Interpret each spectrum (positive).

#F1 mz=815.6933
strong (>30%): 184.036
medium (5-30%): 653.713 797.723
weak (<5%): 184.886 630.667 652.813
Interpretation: Likely the lipid SM 42:1;O2 (C47H96N2O6P, [M]+). Estimated probability 0.74. Retention time: 59.3 min.
Fragment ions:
184.036 = C4H11NO5P+

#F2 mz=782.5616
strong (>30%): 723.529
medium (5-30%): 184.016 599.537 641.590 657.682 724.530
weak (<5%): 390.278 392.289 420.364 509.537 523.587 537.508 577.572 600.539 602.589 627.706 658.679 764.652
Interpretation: The ion is C42H82NNaO8P+. This scan alone may not settle the call. Estimated probability 0.92. Retention time: 59.9 min.
Fragment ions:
184.016 = C7H7NO3P+

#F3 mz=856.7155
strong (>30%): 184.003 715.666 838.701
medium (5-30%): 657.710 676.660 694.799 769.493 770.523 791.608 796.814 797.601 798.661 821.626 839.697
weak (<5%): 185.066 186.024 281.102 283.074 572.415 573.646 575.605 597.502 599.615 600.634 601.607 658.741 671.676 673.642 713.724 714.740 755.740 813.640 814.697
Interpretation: Ion formula probably C50H98NO9+. Retention time: 59.8 min.

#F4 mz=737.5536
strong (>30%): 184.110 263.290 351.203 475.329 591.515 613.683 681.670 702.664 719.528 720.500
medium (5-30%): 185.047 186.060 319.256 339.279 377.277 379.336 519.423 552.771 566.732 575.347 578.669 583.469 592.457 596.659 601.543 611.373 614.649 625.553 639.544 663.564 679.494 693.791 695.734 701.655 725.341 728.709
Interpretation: Ion formula probably C42H78N2O6P+. This scan alone may not settle the call. Retention time: 60.1 min.

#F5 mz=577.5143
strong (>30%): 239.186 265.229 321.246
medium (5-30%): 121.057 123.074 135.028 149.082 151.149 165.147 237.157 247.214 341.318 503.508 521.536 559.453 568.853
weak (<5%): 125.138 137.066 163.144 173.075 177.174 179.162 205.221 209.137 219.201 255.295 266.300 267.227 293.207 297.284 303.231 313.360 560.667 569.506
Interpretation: Ion formula probably C37H69O4+. This scan alone may not settle the call. Retention time: 59.6 min.

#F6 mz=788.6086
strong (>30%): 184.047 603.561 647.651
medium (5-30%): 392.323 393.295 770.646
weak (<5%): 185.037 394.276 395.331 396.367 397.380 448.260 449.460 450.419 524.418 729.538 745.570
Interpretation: Ion formula probably C44H87NO8P+. This scan alone may not settle the call. Retention time: 60.0 min.

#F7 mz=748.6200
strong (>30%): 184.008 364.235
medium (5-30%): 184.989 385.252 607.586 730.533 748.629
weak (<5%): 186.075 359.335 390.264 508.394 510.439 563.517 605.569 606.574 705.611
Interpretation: Ion formula probably C42H87NO7P+. This scan alone may not settle the call. Retention time: 59.5 min.

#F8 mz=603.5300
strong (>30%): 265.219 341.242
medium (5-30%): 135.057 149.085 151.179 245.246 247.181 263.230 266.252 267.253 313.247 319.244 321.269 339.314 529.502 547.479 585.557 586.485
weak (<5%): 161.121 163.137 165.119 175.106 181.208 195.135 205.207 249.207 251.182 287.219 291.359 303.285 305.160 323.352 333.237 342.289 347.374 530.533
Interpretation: Ion formula probably C39H71O4+. Retention time: 59.1 min.

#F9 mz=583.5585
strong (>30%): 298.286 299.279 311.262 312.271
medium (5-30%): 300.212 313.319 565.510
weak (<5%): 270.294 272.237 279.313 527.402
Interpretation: Ion formula probably C37H75O4+. This scan alone may not settle the call. Retention time: 60.1 min.

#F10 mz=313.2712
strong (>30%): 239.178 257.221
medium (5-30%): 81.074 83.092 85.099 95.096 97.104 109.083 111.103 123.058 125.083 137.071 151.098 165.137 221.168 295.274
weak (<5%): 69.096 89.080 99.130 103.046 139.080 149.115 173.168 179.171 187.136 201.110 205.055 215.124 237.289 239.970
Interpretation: Ion formula probably C19H37O3+. This scan alone may not settle the call. Some main peaks are unassigned, so the spectrum may be mixed. Retention time: 60.1 min.

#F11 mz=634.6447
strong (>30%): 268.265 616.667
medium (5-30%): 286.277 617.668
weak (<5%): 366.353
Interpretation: The ion is C42H84NO2+. This scan alone may not settle the call. Some main peaks are unassigned, so the spectrum may be mixed. Retention time: 59.9 min.

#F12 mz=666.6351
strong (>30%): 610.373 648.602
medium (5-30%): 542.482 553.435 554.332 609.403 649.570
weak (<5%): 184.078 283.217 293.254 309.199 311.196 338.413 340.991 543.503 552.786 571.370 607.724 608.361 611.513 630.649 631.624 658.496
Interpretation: Ion formula probably C42H84NO4+. Some main peaks are unassigned, so the spectrum may be mixed. Retention time: 59.4 min.

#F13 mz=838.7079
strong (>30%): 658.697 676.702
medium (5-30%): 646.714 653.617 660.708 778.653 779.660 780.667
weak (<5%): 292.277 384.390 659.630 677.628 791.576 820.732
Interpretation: The ion is C50H96NO8+. This scan alone may not settle the call. Estimated probability 0.96. Retention time: 59.9 min.
Fragment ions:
778.653 = C47H88NO7+ (loss of C3H8O)
780.667 = C47H90NO7+ (loss of C3H6O)

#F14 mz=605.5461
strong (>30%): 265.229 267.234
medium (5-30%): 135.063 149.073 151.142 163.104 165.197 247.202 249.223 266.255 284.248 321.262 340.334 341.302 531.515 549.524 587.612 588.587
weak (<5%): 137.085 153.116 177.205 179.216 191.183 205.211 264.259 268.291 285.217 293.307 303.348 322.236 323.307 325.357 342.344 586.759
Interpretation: The ion is C39H73O4+. This scan alone may not settle the call. Retention time: 59.2 min.

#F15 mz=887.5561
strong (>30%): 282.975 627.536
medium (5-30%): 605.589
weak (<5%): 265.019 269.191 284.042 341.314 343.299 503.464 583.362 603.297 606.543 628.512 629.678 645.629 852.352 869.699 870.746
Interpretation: Ion formula probably C47H84O13P+. This scan alone may not settle the call. Retention time: 59.6 min.

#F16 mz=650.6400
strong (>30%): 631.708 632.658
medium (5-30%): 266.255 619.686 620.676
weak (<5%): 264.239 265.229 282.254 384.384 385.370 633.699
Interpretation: Likely inorganic or metal-containing ion. Estimated probability 0.80. Retention time: 59.5 min.

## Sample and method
Species: Homo sapiens
Acquired on: LTQ Orbitrap Velos
Preparation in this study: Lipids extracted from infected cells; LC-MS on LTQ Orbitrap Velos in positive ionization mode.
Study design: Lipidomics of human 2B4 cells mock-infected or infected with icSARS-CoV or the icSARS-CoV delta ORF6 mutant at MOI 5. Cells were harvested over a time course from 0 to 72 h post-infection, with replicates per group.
Treatment: icSARS-CoV infection
Strain: 2B4
Dose: MOI 5
Material: cells
Method: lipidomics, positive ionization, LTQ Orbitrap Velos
Time: 0 h post-infection
Study: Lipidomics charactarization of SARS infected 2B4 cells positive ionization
